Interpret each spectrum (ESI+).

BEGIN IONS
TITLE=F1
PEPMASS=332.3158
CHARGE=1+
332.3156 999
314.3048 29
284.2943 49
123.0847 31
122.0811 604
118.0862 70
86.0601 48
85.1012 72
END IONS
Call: Likely formula C19H41NO3 ([M+H]+, ion C19H42NO3+). Estimated probability 0.77. RT = 351 s.
Peaks:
  85.1012 = C6H13+
  86.0601 = C4H8NO+
  118.0862 = C5H12NO2+
  122.0811 = C4H12NO3+
  284.2943 = C18H38NO+ (loss of CH4O2)
  314.3048 = C19H40NO2+ (loss of H2O)
  332.3156 = precursor
Possible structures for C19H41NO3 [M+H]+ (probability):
  CCCCCCCCCCCCCCC[N+]([O-])(CCO)CCO (in silico) (0.19)
  other (0.81)

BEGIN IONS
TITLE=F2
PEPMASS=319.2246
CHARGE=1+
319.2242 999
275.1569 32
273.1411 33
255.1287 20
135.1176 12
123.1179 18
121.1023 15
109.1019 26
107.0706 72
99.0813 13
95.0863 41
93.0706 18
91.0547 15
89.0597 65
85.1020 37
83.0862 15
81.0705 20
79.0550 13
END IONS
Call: Likely formula C18H32O3 ([M+Na]+, ion C18H32NaO3+). A better scan would help confirm this. Estimated probability 0.86. RT = 375 s.
Peaks:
  79.0550 = C6H7+
  81.0705 = C6H9+
  83.0862 = C6H11+
  85.1020 = C6H13+
  91.0547 = C7H7+
  93.0706 = C7H9+
  95.0863 = C7H11+
  99.0813 = C6H11O+
  107.0706 = C4H11O3+
  109.1019 = C8H13+
  319.2242 = precursor

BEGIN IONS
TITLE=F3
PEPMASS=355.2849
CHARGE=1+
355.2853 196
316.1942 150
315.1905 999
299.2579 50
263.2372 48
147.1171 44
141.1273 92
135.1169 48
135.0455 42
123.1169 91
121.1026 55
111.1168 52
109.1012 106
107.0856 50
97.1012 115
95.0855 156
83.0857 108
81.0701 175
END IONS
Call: Ion formula C21H39O4+; adduct and structure open. Some main peaks are unassigned, so the spectrum may be mixed. RT = 376 s

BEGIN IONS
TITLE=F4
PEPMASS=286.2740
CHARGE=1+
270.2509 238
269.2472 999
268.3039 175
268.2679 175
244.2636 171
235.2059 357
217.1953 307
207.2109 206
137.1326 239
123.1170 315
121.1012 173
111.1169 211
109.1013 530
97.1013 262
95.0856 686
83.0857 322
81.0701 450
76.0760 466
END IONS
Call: [M+H]+ of C17H35NO2; probably Pentadecanoyl Ethanolamide, CCCCCCCCCCCCCCC(=O)NCCO or a near isomer. Estimated probability 0.76. RT = 374 s.
Peaks:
  76.0760 = C3H10NO+
  81.0701 = C6H9+
  83.0857 = C6H11+
  95.0856 = C7H11+
  97.1013 = C7H13+
  109.1013 = C8H13+
  111.1169 = C8H15+
  137.1326 = C10H17+
  207.2109 = C15H27+ (loss of C2H9NO2)
  244.2636 = C15H34NO+ (loss of C2H2O)
  269.2472 = C17H33O2+ (loss of NH3)
Possible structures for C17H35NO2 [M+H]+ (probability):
  Pentadecanoyl Ethanolamide, CCCCCCCCCCCCCCC(=O)NCCO (0.10)
  other (0.90)

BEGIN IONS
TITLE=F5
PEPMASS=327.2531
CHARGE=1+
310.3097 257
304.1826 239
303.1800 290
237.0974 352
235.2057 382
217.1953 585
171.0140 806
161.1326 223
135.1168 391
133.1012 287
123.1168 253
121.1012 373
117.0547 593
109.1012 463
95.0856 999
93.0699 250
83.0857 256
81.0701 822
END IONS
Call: Likely the lipid MG 16:2 (C19H34O4, [M+H]+). Estimated probability 0.78. RT = 376 s.
Peaks:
  81.0701 = C6H9+
  83.0857 = C6H11+
  93.0699 = C7H9+
  95.0856 = C7H11+
  109.1012 = C8H13+
  117.0547 = C5H9O3+
  133.1012 = C10H13+
  161.1326 = C12H17+
  217.1953 = C16H25+
  235.2057 = C16H27O+ (loss of C3H8O3)

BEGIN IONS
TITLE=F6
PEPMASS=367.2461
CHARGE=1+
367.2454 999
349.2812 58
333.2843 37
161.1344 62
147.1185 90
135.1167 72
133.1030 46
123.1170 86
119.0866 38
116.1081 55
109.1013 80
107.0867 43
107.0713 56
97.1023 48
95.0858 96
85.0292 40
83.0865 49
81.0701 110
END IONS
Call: Ion formula probably C19H36NaO5+. A better scan would help confirm this. RT = 359 s

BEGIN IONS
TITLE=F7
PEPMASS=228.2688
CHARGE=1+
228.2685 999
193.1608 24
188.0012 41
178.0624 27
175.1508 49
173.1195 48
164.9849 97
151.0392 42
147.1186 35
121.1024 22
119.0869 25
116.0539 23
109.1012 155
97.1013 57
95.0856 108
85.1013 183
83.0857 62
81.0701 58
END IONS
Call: Ion formula C15H34N+; adduct and structure open. RT = 366 s

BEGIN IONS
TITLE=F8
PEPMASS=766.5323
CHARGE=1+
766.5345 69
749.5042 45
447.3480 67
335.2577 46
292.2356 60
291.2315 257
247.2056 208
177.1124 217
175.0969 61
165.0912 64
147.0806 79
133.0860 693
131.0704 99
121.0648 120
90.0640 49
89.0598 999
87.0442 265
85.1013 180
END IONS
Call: Tentatively CCCCCCCCCc1ccc(OCCOCCOCCOCCOCCOCCOCCOCCOCCOCCOCCOCCO)cc1 or a related isomer (C39H72O13, [M+NH4]+). Estimated probability 0.52. RT = 375 s.
Peaks:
  85.1013 = C6H13+
  87.0442 = C4H7O2+
  89.0598 = C4H9O2+
  121.0648 = C8H9O+
  131.0704 = C6H11O3+
  133.0860 = C6H13O3+
  147.0806 = C10H11O+
  165.0912 = C10H13O2+
  175.0969 = C8H15O4+
  177.1124 = C8H17O4+
  247.2056 = C17H27O+
  291.2315 = C19H31O2+
  335.2577 = C21H35O3+
  749.5042 = C39H73O13+ (loss of NH3)
  766.5345 = precursor
Possible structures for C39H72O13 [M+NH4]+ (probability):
  CCCCCCCCCc1ccc(OCCOCCOCCOCCOCCOCCOCCOCCOCCOCCOCCOCCO)cc1 (0.33)
  CCCCCCC(C)(C)c1ccc(OCCOCCOCCOCCOCCOCCOCCOCCOCCOCCOCCOCCO)cc1 (0.04)
  other (0.63)

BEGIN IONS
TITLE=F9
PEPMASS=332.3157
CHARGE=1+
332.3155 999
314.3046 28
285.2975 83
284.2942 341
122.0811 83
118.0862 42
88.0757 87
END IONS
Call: Likely formula C19H41NO3 ([M+H]+, ion C19H42NO3+). Estimated probability 0.78. RT = 357 s.
Peaks:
  88.0757 = C4H10NO+
  118.0862 = C5H12NO2+
  122.0811 = C4H12NO3+
  284.2942 = C18H38NO+ (loss of CH4O2)
  314.3046 = C19H40NO2+ (loss of H2O)
  332.3155 = precursor
Possible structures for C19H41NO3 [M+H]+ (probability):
  CCCCCCCCCCCCCCC[N+]([O-])(CCO)CCO (in silico) (0.20)
  other (0.80)

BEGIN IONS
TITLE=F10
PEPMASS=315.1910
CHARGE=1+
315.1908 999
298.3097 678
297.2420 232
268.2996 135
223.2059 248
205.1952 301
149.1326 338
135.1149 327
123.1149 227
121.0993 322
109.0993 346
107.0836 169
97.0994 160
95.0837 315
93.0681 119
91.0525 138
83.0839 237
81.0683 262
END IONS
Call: Low-mass fragments fit 149.1326 C11H17+. RT = 377 s

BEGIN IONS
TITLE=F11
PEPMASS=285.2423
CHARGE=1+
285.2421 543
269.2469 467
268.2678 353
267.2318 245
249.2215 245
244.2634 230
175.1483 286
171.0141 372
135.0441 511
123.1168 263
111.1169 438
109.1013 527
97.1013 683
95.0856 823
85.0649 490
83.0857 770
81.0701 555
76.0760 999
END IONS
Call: Ion formula C17H33O3+; adduct and structure open. Estimated probability 1.00. RT = 377 s.
Peaks:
  81.0701 = C6H9+
  83.0857 = C6H11+
  85.0649 = C5H9O+
  95.0856 = C7H11+
  97.1013 = C7H13+
  109.1013 = C8H13+
  111.1169 = C8H15+
  249.2215 = C17H29O+ (loss of 2 H2O)
  267.2318 = C17H31O2+ (loss of H2O)
  285.2421 = precursor

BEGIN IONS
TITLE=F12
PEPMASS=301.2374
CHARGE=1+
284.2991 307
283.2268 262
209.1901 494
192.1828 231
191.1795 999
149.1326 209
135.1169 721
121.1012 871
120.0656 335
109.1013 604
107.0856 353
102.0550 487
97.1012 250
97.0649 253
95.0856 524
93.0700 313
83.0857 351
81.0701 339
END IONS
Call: Tentatively the lipid MG 14:1 (C17H32O4, [M+H]+). Estimated probability 0.57. RT = 369 s.
Peaks:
  81.0701 = C6H9+
  83.0857 = C6H11+
  93.0700 = C7H9+
  95.0856 = C7H11+
  97.0649 = C6H9O+
  97.1012 = C7H13+
  107.0856 = C8H11+
  109.1013 = C8H13+
  149.1326 = C11H17+
  191.1795 = C14H23+
  209.1901 = C14H25O+ (loss of C3H8O3)
  283.2268 = C17H31O3+ (loss of H2O)

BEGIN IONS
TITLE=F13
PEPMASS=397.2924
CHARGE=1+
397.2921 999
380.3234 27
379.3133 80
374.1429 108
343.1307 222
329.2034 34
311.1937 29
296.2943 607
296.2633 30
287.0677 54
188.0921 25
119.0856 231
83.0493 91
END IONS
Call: Ion formula probably C21H42NaO5+. This ion alone may not settle the call. RT = 359 s

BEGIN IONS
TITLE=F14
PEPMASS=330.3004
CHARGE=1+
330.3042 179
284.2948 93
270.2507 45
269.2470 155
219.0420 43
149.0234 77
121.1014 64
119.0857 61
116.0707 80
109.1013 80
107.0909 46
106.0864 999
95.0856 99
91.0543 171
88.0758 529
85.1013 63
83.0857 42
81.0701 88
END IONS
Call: Tentatively N,N-bis(2-hydroxyethyl)pentadecanamide, CCCCCCCCCCCCCCC(=O)N(CCO)CCO or a related isomer (C19H39NO3, [M+H]+). Estimated probability 0.51. RT = 378 s.
Peaks:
  81.0701 = C6H9+
  83.0857 = C6H11+
  85.1013 = C6H13+
  88.0758 = C4H10NO+
  91.0543 = C7H7+
  95.0856 = C7H11+
  106.0864 = C4H12NO2+
  109.1013 = C8H13+
  116.0707 = C5H10NO2+
  119.0857 = C9H11+
  269.2470 = C17H33O2+ (loss of C2H7NO)
  284.2948 = C18H38NO+ (loss of CH2O2)
  330.3042 = precursor
Possible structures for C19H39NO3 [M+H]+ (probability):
  N,N-bis(2-hydroxyethyl)pentadecanamide, CCCCCCCCCCCCCCC(=O)N(CCO)CCO (0.51)
  other (0.49)

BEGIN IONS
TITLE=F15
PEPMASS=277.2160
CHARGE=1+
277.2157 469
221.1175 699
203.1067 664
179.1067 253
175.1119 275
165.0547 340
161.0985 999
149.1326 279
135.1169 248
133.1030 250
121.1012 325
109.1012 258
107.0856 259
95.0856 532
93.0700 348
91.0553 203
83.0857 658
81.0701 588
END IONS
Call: Ion formula C18H29O2+; adduct and structure open. Estimated probability 1.00. RT = 363 s.
Peaks:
  81.0701 = C6H9+
  83.0857 = C6H11+
  93.0700 = C7H9+
  95.0856 = C7H11+
  107.0856 = C8H11+
  109.1012 = C8H13+
  149.1326 = C11H17+
  175.1119 = C12H15O+
  179.1067 = C11H15O2+ (loss of C7H14)
  277.2157 = precursor

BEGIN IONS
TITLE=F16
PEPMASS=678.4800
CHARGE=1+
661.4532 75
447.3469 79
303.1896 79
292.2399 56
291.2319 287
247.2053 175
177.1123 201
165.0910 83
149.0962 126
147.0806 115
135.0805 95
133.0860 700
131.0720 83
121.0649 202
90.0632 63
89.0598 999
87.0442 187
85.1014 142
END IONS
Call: Tentatively CCCCCCCCCc1ccc(OCCOCCOCCOCCOCCOCCOCCOCCOCCOCCO)cc1 or a related isomer (C35H64O11, [M+NH4]+). Estimated probability 0.52. RT = 386 s.
Peaks:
  85.1014 = C6H13+
  87.0442 = C4H7O2+
  89.0598 = C4H9O2+
  121.0649 = C8H9O+
  133.0860 = C6H13O3+
  135.0805 = C9H11O+
  147.0806 = C10H11O+
  149.0962 = C10H13O+
  165.0910 = C10H13O2+
  177.1123 = C8H17O4+
  247.2053 = C17H27O+
  291.2319 = C19H31O2+
  661.4532 = C35H65O11+ (loss of NH3)
Possible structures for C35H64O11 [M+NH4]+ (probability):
  CCCCCCCCCc1ccc(OCCOCCOCCOCCOCCOCCOCCOCCOCCOCCO)cc1 (0.18)
  CCCCCCC(C)(C)c1ccc(OCCOCCOCCOCCOCCOCCOCCOCCOCCOCCO)cc1 (0.14)
  CC(C)CC(C)CC(C)c1ccc(OCCOCCOCCOCCOCCOCCOCCOCCOCCOCCO)cc1 (0.06)
  other (0.62)

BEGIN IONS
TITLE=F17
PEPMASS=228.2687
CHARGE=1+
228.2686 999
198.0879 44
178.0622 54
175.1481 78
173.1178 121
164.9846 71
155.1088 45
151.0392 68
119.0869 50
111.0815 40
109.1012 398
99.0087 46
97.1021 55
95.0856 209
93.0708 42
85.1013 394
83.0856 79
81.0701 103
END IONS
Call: Ion formula C15H34N+; adduct and structure open. RT = 360 s

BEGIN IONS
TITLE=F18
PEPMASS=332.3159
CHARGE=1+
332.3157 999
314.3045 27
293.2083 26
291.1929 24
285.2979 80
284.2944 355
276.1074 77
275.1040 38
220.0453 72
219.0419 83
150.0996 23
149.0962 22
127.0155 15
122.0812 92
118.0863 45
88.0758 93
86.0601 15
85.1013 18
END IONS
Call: Candidate ion formulas, none certain: C19H42NO3+ 0.53. If C19H42NO3+: fragment formulas: 314.3045 C19H40NO2+, 284.2944 C18H38NO+, 122.0812 C4H12NO3+, 118.0863 C5H12NO2+, 88.0758 C4H10NO+, 86.0601 C4H8NO+, 85.1013 C6H13+. RT = 363 s

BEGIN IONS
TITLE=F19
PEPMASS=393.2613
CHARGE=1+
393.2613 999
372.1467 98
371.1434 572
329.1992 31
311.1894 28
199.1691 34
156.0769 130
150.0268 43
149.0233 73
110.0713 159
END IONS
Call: Ion formula probably C21H38NaO5+. This ion alone may not settle the call. RT = 351 s

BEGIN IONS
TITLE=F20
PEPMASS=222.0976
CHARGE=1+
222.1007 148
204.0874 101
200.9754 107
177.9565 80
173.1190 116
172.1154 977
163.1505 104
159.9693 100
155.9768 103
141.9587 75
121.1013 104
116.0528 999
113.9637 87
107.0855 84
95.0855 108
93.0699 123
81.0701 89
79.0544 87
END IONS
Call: Ion formula probably C9H20NOS2+. The call may need more than this one scan. Estimated probability 0.63. RT = 353 s.
Peaks:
  79.0544 = C6H7+
  81.0701 = C6H9+
  93.0699 = C7H9+
  95.0855 = C7H11+
  107.0855 = C8H11+
  116.0528 = C5H10NS+
  172.1154 = C9H18NS+ (loss of H2OS)
  204.0874 = C9H18NS2+ (loss of H2O)
  222.1007 = precursor
Possible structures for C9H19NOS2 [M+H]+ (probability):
  hydroxy N,N-dibutylcarbamodithioate, CCCCN(CCCC)C(=S)SO (0.25)
  other (0.75)

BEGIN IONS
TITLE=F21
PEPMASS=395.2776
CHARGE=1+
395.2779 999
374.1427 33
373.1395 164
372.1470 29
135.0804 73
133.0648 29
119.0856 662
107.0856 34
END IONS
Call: Tentatively the lipid MG 18:1;O (C21H40O5, [M+Na]+). This ion alone may not settle the call. Estimated probability 0.58. RT = 371 s.
Peaks:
  107.0856 = C8H11+
  119.0856 = C9H11+
  133.0648 = C9H9O+
  135.0804 = C9H11O+
  395.2779 = precursor

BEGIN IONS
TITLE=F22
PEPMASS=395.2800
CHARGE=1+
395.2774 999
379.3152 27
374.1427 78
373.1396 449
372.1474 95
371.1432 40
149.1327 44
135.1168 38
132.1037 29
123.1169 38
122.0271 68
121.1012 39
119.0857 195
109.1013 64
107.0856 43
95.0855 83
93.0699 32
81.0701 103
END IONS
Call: Low-mass fragments fit 149.1327 C11H17+, 119.0857 C9H11+, 109.1013 C8H13+, 107.0856 C8H11+, 95.0855 C7H11+, 93.0699 C7H9+, 81.0701 C6H9+. RT = 365 s

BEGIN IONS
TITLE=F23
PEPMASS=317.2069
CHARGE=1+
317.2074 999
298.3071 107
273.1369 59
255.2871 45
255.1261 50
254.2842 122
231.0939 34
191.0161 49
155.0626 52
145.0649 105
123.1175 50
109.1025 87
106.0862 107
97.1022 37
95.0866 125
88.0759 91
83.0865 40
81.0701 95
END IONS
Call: Ion formula probably C18H30NaO3+. A better scan would help confirm this. RT = 361 s

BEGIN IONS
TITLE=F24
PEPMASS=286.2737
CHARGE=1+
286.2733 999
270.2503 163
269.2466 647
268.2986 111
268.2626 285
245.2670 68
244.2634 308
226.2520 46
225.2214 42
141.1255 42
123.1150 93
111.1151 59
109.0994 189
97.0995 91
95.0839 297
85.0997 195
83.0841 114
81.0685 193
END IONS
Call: Ion formula C17H36NO2+; adduct and structure open. A better scan would help confirm this. RT = 385 s

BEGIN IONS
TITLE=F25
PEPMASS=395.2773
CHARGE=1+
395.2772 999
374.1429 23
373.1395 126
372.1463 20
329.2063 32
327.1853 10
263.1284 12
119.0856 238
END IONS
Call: Tentatively the lipid MG 18:1;O (C21H40O5, [M+Na]+). This ion alone may not settle the call. Estimated probability 0.64. RT = 377 s.
Peaks:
  119.0856 = C9H11+
  395.2772 = precursor

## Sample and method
Organisms in the study include: Homo sapiens, Propionibacterium acnes
Acquired on: Q Exactive
Preparation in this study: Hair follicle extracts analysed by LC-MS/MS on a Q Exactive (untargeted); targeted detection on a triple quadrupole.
Study: hair follicles propimycin detection
Repository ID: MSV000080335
